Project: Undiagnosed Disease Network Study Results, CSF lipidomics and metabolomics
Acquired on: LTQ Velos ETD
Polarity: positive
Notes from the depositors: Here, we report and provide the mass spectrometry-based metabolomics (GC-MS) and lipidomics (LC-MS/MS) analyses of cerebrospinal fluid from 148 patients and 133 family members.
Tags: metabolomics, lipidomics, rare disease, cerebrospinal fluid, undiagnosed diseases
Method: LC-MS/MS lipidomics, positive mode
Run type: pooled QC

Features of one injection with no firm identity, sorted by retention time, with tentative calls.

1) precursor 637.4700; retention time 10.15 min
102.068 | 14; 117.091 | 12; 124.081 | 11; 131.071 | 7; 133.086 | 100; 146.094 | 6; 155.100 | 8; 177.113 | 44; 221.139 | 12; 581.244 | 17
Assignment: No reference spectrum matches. No formula scored well. Small ions: 133.086 C6H13O3+, 131.071 C6H11O3+, 117.091 C6H13O2+. Often a marker: 133.086 (polyethylene glycol unit); isomers are possible.

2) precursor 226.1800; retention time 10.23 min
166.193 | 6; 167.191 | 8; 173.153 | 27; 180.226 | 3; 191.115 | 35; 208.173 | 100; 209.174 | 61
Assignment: Ion formula probably C13H24NO2+. A better scan would help confirm this. Much of the strong signal is not assigned to this ion.

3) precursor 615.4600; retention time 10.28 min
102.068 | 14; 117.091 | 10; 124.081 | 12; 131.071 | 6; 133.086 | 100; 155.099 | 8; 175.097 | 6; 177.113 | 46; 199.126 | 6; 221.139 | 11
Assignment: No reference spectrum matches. Tentative formulas, best first: C36H64NaO6+ (75% of fragment height). Small ions: 133.086 C6H13O3+, 131.071 C6H11O3+, 117.091 C6H13O2+. Often a marker: 133.086 (polyethylene glycol unit); isomers are possible.

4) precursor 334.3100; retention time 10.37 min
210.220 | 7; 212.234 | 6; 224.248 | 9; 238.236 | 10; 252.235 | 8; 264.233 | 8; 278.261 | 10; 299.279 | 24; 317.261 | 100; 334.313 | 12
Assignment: Ion formula probably C22H40NO+. A better scan would help confirm this. Much of the strong signal is not assigned to this ion.

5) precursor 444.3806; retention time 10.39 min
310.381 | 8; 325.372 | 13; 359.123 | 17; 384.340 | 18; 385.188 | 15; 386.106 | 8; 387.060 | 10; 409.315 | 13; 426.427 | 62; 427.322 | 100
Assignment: Reads as siloxane background ion. A better scan would help confirm this.

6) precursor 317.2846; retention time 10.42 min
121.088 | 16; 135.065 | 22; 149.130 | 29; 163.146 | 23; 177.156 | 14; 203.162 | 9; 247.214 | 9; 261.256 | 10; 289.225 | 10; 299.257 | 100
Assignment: Ion formula probably C22H37O+. A better scan would help confirm this. Much of the strong signal is not assigned to this ion.

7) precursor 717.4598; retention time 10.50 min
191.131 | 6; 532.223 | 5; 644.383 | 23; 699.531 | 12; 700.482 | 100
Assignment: Ion formula probably C42H61N4O6+. A better scan would help confirm this. Much of the strong signal is not assigned to this ion.

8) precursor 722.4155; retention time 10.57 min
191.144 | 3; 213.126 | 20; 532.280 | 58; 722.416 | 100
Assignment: Tentatively Antioxidant TH-1790, Cc1cc(C(C)(C)C)c(O)c(C)c1Cn1c(=O)n(Cc2c(C)cc(C(C)(C)C)c(O)c2C)c(=O)n(Cc2c(C)cc(C(C)(C)C)c(O)c2C)c1=O (C42H57N3O6, [M+Na]+). Likely class: Benzene and substituted derivatives.
Possible structures for C42H57N3O6 [M+Na]+ (probability): Antioxidant TH-1790, Cc1cc(C(C)(C)C)c(O)c(C)c1Cn1c(=O)n(Cc2c(C)cc(C(C)(C)C)c(O)c2C)c(=O)n(Cc2c(C)cc(C(C)(C)C)c(O)c2C)c1=O 57%; CCc1cc(Cn2c(=O)n(Cc3cc(CC)c(O)c(C(C)(C)C)c3)c(=O)n(Cc3cc(CC)c(O)c(C(C)(C)C)c3)c2=O)cc(C(C)(C)C)c1O 4%; CC(C)c1cc(Cn2c(=O)n(Cc3cc(C(C)C)c(O)c(C(C)C)c3)c(=O)n(Cc3cc(C(C)C)c(O)c(C(C)C)c3)c2=O)cc(C(C)C)c1O 4%; something else 35%
Peak assignments: 191.144 C13H19O+; 213.126 C13H18NaO+; 532.280 C29H39N3NaO5+ (C13H18O lost); 722.416 precursor

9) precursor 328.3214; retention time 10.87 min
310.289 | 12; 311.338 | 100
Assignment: Composition C20H42NO2+; not identified further. Much of the strong signal is not assigned to this ion.

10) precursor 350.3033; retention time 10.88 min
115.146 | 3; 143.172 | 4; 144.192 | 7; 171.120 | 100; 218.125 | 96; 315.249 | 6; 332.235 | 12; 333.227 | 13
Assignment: Ion formula probably C20H41NNaO2+. This ion alone may not settle the call.

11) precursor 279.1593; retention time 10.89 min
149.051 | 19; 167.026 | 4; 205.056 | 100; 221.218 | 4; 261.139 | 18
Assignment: Composition C16H23O4+; not identified further. A better scan would help confirm this. Much of the strong signal is not assigned to this ion.

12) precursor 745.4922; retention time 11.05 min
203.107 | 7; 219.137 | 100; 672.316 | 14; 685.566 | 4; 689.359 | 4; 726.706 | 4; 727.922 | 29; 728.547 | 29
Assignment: Likely formula C44H61N3O6 ([M+NH4]+, ion C44H65N4O6+). This ion alone may not settle the call.
Peak assignments: 203.107 C13H15O2+; 219.137 C12H17N3O+•

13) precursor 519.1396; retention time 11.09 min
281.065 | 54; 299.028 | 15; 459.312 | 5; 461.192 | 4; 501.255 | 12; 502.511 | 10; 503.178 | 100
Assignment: Reads as siloxane background ion. A better scan would help confirm this.

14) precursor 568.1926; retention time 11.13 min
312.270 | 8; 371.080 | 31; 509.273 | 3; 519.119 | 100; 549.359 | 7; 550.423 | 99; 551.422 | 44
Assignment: Reads as siloxane background ion. A better scan would help confirm this.

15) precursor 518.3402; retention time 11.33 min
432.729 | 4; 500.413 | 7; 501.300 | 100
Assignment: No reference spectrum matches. Tentative formulas, best first: C30H49NO4P+ (49% of fragment height).

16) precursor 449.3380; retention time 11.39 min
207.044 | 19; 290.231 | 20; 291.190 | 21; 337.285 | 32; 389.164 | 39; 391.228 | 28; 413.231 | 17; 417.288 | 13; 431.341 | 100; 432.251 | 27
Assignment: Ion formula probably C26H45N2O4+. A better scan would help confirm this.

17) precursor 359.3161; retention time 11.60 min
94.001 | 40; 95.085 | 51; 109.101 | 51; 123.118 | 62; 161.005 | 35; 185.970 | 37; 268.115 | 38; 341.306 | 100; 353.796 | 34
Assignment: Tentatively the lipid MG 18:0 (C21H42O4, [M+H]+).
Peak assignments: 95.085 C7H11+; 109.101 C8H13+; 123.118 C9H15+; 341.306 C21H41O3+ (H2O lost)

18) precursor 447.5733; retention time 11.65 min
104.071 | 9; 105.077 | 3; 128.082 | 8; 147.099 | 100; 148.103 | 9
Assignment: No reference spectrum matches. No formula scored well. Small ions: 128.082 C5H10N3O+, 104.071 C4H10NO2+.

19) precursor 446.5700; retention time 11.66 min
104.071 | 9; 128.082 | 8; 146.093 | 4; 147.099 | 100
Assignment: Reads as siloxane background ion. A better scan would help confirm this.

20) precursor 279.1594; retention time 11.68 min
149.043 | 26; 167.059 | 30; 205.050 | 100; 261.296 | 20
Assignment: Composition C16H23O4+; not identified further. A better scan would help confirm this. Much of the strong signal is not assigned to this ion.

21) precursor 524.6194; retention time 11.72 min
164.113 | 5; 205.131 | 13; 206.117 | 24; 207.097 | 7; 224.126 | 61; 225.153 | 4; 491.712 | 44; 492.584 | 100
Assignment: Reads as inorganic or metal-containing ion. A better scan would help confirm this.

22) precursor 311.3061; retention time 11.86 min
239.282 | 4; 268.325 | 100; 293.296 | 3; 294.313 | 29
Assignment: Ion formula probably C19H39N2O+. Much of the strong signal is not assigned to this ion.

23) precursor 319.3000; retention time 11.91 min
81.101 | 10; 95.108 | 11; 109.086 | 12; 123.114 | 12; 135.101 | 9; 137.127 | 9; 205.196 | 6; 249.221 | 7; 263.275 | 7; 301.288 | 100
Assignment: Ion formula probably C22H39O+.

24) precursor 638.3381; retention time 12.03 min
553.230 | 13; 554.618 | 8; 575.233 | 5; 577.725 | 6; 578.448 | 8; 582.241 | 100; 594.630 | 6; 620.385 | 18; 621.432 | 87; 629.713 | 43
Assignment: Ion formula probably C33H54NO7P2+. This ion alone may not settle the call. Much of the strong signal is not assigned to this ion.

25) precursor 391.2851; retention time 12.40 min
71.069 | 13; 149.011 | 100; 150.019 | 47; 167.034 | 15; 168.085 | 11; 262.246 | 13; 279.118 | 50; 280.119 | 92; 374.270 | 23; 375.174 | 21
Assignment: Ion formula probably C24H39O4+. A better scan would help confirm this. Much of the strong signal is not assigned to this ion.

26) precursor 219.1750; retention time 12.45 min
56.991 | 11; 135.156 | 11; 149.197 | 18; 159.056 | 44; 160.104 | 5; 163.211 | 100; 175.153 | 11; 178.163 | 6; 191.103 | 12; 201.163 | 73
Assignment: Ion formula probably C15H23O+. A better scan would help confirm this.

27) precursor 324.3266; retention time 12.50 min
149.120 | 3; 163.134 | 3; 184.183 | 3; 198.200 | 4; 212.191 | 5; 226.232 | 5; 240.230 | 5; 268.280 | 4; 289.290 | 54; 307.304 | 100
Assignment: Ion formula probably C21H42NO+.

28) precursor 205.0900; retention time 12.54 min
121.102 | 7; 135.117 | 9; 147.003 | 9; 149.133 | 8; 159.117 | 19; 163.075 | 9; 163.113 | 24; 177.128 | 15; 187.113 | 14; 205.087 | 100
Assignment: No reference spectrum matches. No formula scored well.

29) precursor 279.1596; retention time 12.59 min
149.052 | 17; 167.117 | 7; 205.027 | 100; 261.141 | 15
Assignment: Composition C16H23O4+; not identified further. A better scan would help confirm this. Much of the strong signal is not assigned to this ion.

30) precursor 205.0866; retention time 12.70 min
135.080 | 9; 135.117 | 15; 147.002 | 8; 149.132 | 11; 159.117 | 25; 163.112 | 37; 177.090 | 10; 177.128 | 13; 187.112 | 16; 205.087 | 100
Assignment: Ion formula probably C12H13O3+. A better scan would help confirm this.

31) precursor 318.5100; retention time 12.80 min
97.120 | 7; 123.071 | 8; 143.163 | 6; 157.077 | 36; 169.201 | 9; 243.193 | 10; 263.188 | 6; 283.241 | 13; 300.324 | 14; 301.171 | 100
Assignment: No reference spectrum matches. No formula scored well.

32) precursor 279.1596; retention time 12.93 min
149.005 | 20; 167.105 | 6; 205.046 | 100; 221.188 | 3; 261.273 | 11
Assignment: Composition C16H23O4+; not identified further. A better scan would help confirm this. Much of the strong signal is not assigned to this ion.

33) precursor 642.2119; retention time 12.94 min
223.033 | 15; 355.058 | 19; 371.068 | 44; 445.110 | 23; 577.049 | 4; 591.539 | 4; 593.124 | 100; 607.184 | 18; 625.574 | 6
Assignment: Reads as siloxane background ion. A better scan would help confirm this.

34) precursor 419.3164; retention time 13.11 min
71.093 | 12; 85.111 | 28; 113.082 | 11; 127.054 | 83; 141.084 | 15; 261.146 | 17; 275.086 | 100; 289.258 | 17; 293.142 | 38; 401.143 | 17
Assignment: Ion formula probably C26H43O4+. Much of the strong signal is not assigned to this ion.
